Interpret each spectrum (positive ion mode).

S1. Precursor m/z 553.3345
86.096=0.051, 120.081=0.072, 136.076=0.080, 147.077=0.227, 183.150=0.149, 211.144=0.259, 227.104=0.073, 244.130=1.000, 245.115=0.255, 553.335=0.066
[M+H]+ of C26H44N6O7; a weak lead is CC(C)CC(N)C(=O)N1CCCC1C(=O)NC(C(=O)N1CCCC1C(=O)NC(CCC(N)=O)C(=O)O)C(C)C or something close to it. Retention 145 s.
Annotated peaks: 553.335 C26H45N6O7+ precursor; 245.115 C11H13N6O+; 244.130 C10H18N3O4+; 211.144 C11H19N2O2+; 183.150 C10H19N2O+; 147.077 C5H11N2O3+; 136.076 C8H10NO+; 120.081 C8H10N+; 86.096 C5H12N+
Candidates for C26H44N6O7 [M+H]+, with the chance of each: CC(C)CC(N)C(=O)N1CCCC1C(=O)NC(C(=O)N1CCCC1C(=O)NC(CCC(N)=O)C(=O)O)C(C)C: 0.58; CCC(C)C(N)C(=O)N1CCCC1C(=O)NC(C(=O)N1CCCC1C(=O)NC(CCC(N)=O)C(=O)O)C(C)C (in silico): 0.05; none of these: 0.37

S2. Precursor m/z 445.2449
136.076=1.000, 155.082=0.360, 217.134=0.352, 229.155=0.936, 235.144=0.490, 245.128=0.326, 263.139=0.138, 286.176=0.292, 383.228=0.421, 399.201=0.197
Neutral losses: C2H6O to 399.201. Formula candidates: C23H33N4O5+ (88% of fragment height). Retention 186 s.

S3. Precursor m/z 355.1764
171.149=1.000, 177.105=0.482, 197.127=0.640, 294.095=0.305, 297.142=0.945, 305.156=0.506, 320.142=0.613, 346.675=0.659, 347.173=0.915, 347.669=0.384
Best ion formula, uncertain: C19H23N4O3+. This scan alone may not settle the call. Some main peaks are unassigned, so the spectrum may be mixed. Retention 174 s.

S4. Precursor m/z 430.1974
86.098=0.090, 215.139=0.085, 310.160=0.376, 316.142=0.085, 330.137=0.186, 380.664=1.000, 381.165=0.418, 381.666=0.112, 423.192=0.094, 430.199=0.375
No annotation. Retention 176 s.

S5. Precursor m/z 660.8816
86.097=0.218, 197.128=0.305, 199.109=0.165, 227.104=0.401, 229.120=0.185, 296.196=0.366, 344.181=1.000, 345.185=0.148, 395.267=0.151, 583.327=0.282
Fragments with one fitting formula: 86.097 C5H12N+. Commonly read as 86.097 (leucine or isoleucine immonium), though other structures fit. Retention 205 s.

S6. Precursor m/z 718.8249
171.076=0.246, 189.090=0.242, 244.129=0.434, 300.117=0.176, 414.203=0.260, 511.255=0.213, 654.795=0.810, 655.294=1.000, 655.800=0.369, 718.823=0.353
Not annotated. Retention 134 s.

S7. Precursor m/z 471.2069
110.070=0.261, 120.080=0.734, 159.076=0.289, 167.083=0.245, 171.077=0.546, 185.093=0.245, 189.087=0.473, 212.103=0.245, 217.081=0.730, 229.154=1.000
Fragments with one fitting formula: 159.076 C6H11N2O3+, 120.080 C8H10N+. Commonly read as 120.080 (phenylalanine immonium), though other structures fit. Retention 172 s.

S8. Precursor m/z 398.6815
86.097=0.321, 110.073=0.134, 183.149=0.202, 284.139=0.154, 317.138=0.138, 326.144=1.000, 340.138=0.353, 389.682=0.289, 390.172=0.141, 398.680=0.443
Fragments with one fitting formula: 86.097 C5H12N+. Commonly read as 86.097 (leucine or isoleucine immonium), though other structures fit. Retention 167 s.

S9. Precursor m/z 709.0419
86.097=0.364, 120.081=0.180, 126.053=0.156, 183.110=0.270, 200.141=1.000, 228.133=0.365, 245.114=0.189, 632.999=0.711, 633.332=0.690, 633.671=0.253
Fragments with one fitting formula: 120.081 C8H10N+, 86.097 C5H12N+. Commonly read as 120.081 (phenylalanine immonium), 86.097 (leucine or isoleucine immonium), though other structures fit. Retention 210 s.

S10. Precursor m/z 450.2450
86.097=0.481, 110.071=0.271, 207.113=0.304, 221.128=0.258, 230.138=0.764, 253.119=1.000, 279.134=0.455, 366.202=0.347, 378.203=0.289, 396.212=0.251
Probably not a sample metabolite as such: magnesium adduct ion, MgC18H39N4O5Cl+. This scan alone may not settle the call. Retention 144 s.

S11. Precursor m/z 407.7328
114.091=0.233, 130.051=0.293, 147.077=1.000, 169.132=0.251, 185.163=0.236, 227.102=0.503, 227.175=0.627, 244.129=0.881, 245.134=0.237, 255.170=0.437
Fragments with one fitting formula: 130.051 C5H8NO3+, 114.091 C6H12NO+. Retention 170 s.

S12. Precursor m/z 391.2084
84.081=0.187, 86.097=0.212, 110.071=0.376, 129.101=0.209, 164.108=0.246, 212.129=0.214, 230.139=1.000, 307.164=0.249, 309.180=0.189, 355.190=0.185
Likely formula C17H30N2O8 ([M+H]+, ion C17H31N2O8+). This scan alone may not settle the call. Retention 134 s.
Annotated peaks: 309.180 C16H25N2O4+; 307.164 C16H23N2O4+; 230.139 C11H20NO4+; 212.129 C11H18NO3+; 164.108 C10H14NO+; 86.097 C5H12N+; 84.081 C5H10N+
Candidates for C17H30N2O8 [M+H]+, with the chance of each: CC(C)CC(NCC(=O)C(O)C(O)C(O)CO)C(=O)N1CCCC1C(=O)O (in silico): 0.14; none of these: 0.86

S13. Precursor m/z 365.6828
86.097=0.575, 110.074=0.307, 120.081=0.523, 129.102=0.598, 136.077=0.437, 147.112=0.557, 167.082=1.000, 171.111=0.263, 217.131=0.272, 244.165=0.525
Fragments with one fitting formula: 147.112 C6H15N2O2+, 120.081 C8H10N+, 86.097 C5H12N+. Commonly read as 120.081 (phenylalanine immonium), 86.097 (leucine or isoleucine immonium), though other structures fit. Retention 145 s.

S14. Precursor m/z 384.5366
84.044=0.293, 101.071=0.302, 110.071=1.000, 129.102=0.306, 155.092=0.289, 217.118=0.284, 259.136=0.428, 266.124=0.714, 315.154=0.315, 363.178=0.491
Fragments with one fitting formula: 155.092 C6H11N4O+, 110.071 C5H8N3+, 101.071 C4H9N2O+, 84.044 C4H6NO+. Commonly read as 110.071 (histidine immonium), 84.044 (glutamate or glutamine fragment), though other structures fit. Retention 136 s.

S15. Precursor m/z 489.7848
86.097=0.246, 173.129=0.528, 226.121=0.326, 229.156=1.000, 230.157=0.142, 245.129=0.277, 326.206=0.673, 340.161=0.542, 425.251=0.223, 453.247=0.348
Fragments with one fitting formula: 86.097 C5H12N+. Commonly read as 86.097 (leucine or isoleucine immonium), though other structures fit. Retention 168 s.

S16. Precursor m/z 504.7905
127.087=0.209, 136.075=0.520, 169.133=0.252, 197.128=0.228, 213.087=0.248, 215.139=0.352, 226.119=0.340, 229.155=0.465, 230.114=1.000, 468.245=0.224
Not annotated. Retention 160 s.

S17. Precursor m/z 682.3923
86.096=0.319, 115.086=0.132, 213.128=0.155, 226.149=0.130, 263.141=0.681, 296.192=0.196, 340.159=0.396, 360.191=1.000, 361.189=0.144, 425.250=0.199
Fragments with one fitting formula: 115.086 C5H11N2O+, 86.096 C5H12N+. Commonly read as 86.096 (leucine or isoleucine immonium), though other structures fit. Retention 207 s.

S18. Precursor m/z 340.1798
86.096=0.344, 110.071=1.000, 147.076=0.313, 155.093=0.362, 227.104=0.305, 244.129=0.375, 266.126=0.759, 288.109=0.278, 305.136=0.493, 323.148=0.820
Fragments with one fitting formula: 86.096 C5H12N+. Commonly read as 86.096 (leucine or isoleucine immonium), though other structures fit. Retention 132 s.

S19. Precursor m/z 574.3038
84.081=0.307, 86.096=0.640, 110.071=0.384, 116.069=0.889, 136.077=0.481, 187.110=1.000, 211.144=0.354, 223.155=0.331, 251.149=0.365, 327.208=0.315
Fragments with one fitting formula: 86.096 C5H12N+, 84.081 C5H10N+. Commonly read as 86.096 (leucine or isoleucine immonium), 84.081 (lysine or pipecolate immonium), though other structures fit. Retention 180 s.

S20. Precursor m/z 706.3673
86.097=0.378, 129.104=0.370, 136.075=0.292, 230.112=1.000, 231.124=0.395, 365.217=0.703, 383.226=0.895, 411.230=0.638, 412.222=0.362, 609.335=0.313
Fragments with one fitting formula: 86.097 C5H12N+. Commonly read as 86.097 (leucine or isoleucine immonium), though other structures fit. Retention 208 s.

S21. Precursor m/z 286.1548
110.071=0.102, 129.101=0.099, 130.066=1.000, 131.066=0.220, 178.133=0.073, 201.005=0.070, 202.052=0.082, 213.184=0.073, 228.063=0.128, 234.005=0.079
Best ion formula, uncertain: C16H20N3O2+. Retention 179 s.
Annotated peaks: 178.133 C10H16N3+; 130.066 C9H8N+; 110.071 C5H8N3+

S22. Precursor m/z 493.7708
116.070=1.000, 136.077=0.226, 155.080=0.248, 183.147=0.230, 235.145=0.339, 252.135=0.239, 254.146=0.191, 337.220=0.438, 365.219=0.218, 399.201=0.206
Fragments with one fitting formula: 116.070 C5H10NO2+. Retention 190 s.

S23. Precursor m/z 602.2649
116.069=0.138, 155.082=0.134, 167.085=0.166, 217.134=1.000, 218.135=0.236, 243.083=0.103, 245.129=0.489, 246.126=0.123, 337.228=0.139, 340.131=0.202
Likely formula C29H39N5O7S ([M+H]+, ion C29H40N5O7S+). This scan alone may not settle the call. Retention 191 s.
Annotated peaks: 245.129 C14H17N2O2+; 243.083 C15H15OS+; 217.134 C13H17N2O+; 155.082 C7H11N2O2+
Candidates for C29H39N5O7S [M+H]+, with the chance of each: CSCCC(NC(=O)C1CCC(=O)N1)C(=O)N1CCCC1C(=O)NC(Cc1ccccc1)C(=O)N1CCCC1C(=O)O (in silico): 0.20; none of these: 0.80

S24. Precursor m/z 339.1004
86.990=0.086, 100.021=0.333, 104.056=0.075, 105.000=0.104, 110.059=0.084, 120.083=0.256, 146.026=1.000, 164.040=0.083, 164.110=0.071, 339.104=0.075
Best ion formula, uncertain: C15H19N2O5S+. Retention 176 s.
Annotated peaks: 339.104 C15H19N2O5S+ precursor; 146.026 C5H8NO2S+; 105.000 C3H5O2S+; 100.021 C4H6NS+; 86.990 C3H3OS+

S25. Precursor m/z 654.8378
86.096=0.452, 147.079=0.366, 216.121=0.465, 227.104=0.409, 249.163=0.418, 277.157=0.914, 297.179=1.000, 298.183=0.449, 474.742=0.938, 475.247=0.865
Fragments with one fitting formula: 86.096 C5H12N+. Commonly read as 86.096 (leucine or isoleucine immonium), though other structures fit. Retention 182 s.

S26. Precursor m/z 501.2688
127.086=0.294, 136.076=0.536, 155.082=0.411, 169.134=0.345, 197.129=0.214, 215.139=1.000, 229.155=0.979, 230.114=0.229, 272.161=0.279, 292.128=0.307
Fragments with one fitting formula: 169.134 C9H17N2O+. Retention 161 s.

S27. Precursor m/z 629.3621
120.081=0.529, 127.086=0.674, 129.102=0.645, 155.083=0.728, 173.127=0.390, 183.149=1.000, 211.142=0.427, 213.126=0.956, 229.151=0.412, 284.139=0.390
Best ion formula, uncertain: C32H49N6O7+. This scan alone may not settle the call. Retention 179 s.
Annotated peaks: 284.139 C16H18N3O2+; 213.126 C13H15N3+•; 211.142 C9H17N5O+•; 183.149 C10H19N2O+; 129.102 C6H13N2O+; 127.086 C6H11N2O+; 120.081 C8H10N+
Candidates for C32H48N6O7 [M+H]+, with the chance of each: CCC(C)C(NC(=O)C1CCCN1C(=O)C(Cc1ccccc1)NC(=O)C1CCCN1C(=O)CN)C(=O)NC(C(=O)O)C(C)C: 0.12; none of these: 0.88

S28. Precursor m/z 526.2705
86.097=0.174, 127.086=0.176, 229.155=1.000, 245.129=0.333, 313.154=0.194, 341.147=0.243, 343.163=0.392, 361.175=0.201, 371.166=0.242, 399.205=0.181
Fragments with one fitting formula: 86.097 C5H12N+. Commonly read as 86.097 (leucine or isoleucine immonium), though other structures fit. Retention 179 s.

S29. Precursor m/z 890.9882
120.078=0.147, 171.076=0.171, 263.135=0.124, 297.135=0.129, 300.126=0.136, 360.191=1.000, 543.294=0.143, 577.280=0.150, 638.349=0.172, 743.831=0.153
Fragments with one fitting formula: 171.076 C7H11N2O3+. Retention 215 s.

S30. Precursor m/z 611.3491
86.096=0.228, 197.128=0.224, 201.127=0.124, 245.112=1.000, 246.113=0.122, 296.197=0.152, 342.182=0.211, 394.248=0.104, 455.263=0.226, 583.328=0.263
Fragments with one fitting formula: 86.096 C5H12N+. Commonly read as 86.096 (leucine or isoleucine immonium), though other structures fit. Retention 192 s.

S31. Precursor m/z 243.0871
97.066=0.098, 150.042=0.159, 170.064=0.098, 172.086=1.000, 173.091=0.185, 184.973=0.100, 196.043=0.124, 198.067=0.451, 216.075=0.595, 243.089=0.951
[M+H]+ of C12H10N4O2; best candidate, uncertain: lumichrome, Cc1cc2nc3[nH]c(=O)[nH]c(=O)c3nc2cc1C. Retention 178 s.
Annotated peaks: 243.089 C12H11N4O2+ precursor; 198.067 C11H8N3O+; 172.086 C10H10N3+; 150.042 C7H6N2O2+•
Candidates for C12H10N4O2 [M+H]+, with the chance of each: lumichrome, Cc1cc2nc3[nH]c(=O)[nH]c(=O)c3nc2cc1C: 0.56; none of these: 0.44

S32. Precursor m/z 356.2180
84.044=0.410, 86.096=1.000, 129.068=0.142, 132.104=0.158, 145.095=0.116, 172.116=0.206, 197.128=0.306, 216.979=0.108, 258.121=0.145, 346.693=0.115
Best ion formula, uncertain: C17H30N3O5+. Retention 177 s.
Annotated peaks: 258.121 C11H18N2O5+•; 197.128 C10H17N2O2+; 86.096 C5H12N+; 84.044 C4H6NO+

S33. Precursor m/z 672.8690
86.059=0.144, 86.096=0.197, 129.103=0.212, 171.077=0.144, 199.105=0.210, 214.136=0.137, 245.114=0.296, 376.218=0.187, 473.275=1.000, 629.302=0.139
Fragments with one fitting formula: 86.096 C5H12N+, 86.059 C4H8NO+. Commonly read as 86.096 (leucine or isoleucine immonium), though other structures fit. Retention 193 s.

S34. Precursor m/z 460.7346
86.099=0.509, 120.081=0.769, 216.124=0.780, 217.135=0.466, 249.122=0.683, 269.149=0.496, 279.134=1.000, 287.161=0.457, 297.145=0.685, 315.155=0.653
Fragments with one fitting formula: 120.081 C8H10N+. Commonly read as 120.081 (phenylalanine immonium), though other structures fit. Retention 163 s.

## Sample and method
Organism or sample type: Olsenella sp. oral taxon 809
MS platform: maXis
Strain: Olsenella sp. F0356
Medium: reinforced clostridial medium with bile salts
Material: bacterial culture
Time: 72 h anaerobic incubation
Extract: methanol
Method: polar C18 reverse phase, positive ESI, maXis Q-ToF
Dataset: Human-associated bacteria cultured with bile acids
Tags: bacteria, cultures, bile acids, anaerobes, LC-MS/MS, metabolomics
